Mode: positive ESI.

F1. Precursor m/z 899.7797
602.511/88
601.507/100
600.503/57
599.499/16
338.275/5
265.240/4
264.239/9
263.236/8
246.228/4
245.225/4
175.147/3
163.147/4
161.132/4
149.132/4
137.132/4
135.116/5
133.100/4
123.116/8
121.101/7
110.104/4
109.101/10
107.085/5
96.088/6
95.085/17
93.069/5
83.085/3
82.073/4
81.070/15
Ion formula probably C57H104NO6+. The selected precursor is its M+1 isotope peak. Estimated probability 0.88. Retention time: 871 s. CE 27.

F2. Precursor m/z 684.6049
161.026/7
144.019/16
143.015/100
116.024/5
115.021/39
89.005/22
Likely formula C42H82O4S ([M+H]+, ion C42H83O4S+). The selected precursor is its M+1 isotope peak. Estimated probability 0.71. Retention time: 871 s. CE 27.

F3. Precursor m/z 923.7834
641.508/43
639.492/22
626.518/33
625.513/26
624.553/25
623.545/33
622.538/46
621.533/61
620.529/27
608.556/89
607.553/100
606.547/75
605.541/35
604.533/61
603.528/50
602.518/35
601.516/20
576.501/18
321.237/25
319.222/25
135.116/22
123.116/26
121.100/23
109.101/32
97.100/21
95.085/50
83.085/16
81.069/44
Ion formula probably C59H104NO6+. The selected precursor is its M+1 isotope peak. Estimated probability 0.78. Retention time: 872 s. CE 27.

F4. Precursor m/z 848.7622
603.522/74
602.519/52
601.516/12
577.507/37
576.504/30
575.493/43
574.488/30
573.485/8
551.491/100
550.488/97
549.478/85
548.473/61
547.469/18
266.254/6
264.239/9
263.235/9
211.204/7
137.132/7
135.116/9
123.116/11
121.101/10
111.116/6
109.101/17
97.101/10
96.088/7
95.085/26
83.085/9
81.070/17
Fragments with one fitting formula: 137.132 C10H17+, 135.116 C10H15+, 123.116 C9H15+, 121.101 C9H13+, 111.116 C8H15+, 109.101 C8H13+, 97.101 C7H13+, 95.085 C7H11+, 83.085 C6H11+, 81.070 C6H9+. No formula scored well. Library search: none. Retention time: 873 s. CE 27.

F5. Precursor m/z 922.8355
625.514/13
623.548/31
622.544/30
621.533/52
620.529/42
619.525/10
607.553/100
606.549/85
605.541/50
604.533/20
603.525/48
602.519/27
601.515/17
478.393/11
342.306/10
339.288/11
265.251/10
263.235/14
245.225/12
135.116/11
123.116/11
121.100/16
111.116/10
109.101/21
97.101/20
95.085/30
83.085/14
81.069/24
The ion is C57H110NO7+. Class: Glycerolipids. The selected precursor is its M+2 isotope peak. Estimated probability 0.94. Retention time: 873 s. CE 27.

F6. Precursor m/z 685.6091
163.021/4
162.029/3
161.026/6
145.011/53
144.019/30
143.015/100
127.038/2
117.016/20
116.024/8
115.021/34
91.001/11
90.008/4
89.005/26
Ion formula probably C42H83O4S+. The selected precursor is its M+2 isotope peak. Estimated probability 0.64. Retention time: 873 s. CE 27.

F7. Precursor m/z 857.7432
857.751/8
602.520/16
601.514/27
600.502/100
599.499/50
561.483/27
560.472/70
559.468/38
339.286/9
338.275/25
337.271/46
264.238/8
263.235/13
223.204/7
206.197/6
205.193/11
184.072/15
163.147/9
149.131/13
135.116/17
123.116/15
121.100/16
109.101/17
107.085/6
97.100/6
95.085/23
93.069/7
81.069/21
Ion formula probably C54H98NO6+. Retention time: 873 s. CE 27.

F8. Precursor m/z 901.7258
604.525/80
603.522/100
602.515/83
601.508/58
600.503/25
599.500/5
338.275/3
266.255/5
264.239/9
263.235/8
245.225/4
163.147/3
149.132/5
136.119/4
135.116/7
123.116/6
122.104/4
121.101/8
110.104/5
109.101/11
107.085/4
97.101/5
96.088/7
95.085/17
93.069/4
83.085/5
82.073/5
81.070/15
Likely formula C57H98O6 ([M+Na]+, ion C57H98NaO6+). Estimated probability 0.75. The spectrum may be mixed. Retention time: 875 s. CE 27.
Assigned peaks: 601.508 C37H70NaO4+ | 149.132 C11H17+ | 135.116 C10H15+ | 123.116 C9H15+ | 121.101 C9H13+ | 109.101 C8H13+ | 107.085 C8H11+ | 97.101 C7H13+ | 95.085 C7H11+ | 93.069 C7H9+ | 83.085 C6H11+ | 81.070 C6H9+

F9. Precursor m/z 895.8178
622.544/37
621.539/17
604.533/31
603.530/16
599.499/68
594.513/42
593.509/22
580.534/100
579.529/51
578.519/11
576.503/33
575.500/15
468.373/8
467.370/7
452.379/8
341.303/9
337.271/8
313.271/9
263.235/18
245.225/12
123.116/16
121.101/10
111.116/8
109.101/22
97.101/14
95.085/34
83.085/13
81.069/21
Ion formula probably C55H108NO7+. Retention time: 875 s. CE 27.

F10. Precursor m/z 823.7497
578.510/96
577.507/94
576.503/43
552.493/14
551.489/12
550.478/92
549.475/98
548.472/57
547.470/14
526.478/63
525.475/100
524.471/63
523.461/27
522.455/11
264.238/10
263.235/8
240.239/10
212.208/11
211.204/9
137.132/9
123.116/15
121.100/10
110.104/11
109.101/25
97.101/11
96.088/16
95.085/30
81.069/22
Ion formula probably C50H99N2O6+. Estimated probability 0.58. Retention time: 875 s. CE 27.
Assigned peaks: 578.510 C36H68NO4+ | 577.507 C32H69N2O6+ | 552.493 C34H66NO4+ | 550.478 C34H64NO4+ | 549.475 C30H65N2O6+ | 547.470 C30H63N2O6+ | 526.478 C32H64NO4+ | 263.235 C18H31O+ | 211.204 C14H27O+ | 137.132 C10H17+ | 123.116 C9H15+ | 121.100 C9H13+ | 109.101 C8H13+ | 97.101 C7H13+ | 95.085 C7H11+ | 81.069 C6H9+

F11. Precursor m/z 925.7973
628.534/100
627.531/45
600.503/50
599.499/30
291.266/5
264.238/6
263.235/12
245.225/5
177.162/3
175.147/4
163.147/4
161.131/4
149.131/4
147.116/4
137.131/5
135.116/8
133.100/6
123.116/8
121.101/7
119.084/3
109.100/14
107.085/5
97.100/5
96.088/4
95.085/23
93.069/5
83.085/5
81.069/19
Ion formula probably C59H106NO6+. Retention time: 876 s. CE 27.

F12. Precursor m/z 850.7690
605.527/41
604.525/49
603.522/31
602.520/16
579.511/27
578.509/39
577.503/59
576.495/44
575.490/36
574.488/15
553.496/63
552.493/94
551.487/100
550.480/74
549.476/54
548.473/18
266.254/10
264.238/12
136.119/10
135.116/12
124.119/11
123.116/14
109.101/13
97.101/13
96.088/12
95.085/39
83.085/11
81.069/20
Fragments with one fitting formula: 97.101 C7H13+, 95.085 C7H11+, 83.085 C6H11+. No formula scored well. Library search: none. Retention time: 878 s. CE 27.

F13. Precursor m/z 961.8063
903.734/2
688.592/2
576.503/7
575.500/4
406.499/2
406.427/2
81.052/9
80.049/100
Ion formula probably C62H106NO6+. The selected precursor is its M+1 isotope peak. Estimated probability 0.70. Retention time: 878 s. CE 27.

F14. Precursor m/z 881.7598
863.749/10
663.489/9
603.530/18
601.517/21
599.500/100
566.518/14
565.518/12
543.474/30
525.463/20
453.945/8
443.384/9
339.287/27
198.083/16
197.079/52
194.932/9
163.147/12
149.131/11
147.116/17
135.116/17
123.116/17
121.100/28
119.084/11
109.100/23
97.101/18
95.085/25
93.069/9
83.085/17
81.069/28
Likely formula C57H100O6 ([M+H]+, ion C57H101O6+). Class: Glycerolipids. Estimated probability 0.76. Retention time: 878 s. CE 27.
Assigned peaks: 863.749 C57H99O5+ (loss of H2O) | 603.530 C39H71O4+ | 601.517 C39H69O4+ | 599.500 C39H67O4+ | 565.518 C36H69O4+ | 543.474 C36H63O3+ | 525.463 C36H61O2+ | 443.384 C30H51O2+ | 339.287 C21H39O3+ | 197.079 C10H13O4+ | 163.147 C12H19+ | 149.131 C11H17+ | 147.116 C11H15+ | 135.116 C10H15+ | 123.116 C9H15+ | 121.100 C9H13+ | 119.084 C9H11+ | 109.100 C8H13+ | 97.101 C7H13+ | 95.085 C7H11+ | 93.069 C7H9+ | 83.085 C6H11+ | 81.069 C6H9+

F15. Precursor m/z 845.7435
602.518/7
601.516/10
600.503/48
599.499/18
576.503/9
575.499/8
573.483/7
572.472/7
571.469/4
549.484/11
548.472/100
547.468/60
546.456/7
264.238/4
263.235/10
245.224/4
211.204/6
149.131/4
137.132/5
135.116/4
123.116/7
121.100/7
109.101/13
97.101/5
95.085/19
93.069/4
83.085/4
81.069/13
Ion formula probably C53H98NO6+. Retention time: 880 s. CE 27.

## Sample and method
Species: Helicoverpa armigera
MS platform: Thermo Fusion Tribrid Orbitrap
This injection: method: positive mode; medium: artificial diet; time: late response (48 h); material: whole larvae; treatment: artificial diet with rCanPI-7 protease inhibitor; chromatography: Reversed phase; ACQUITY UPLC HSS T3 (100 x 2.1mm,1.8um)
Study: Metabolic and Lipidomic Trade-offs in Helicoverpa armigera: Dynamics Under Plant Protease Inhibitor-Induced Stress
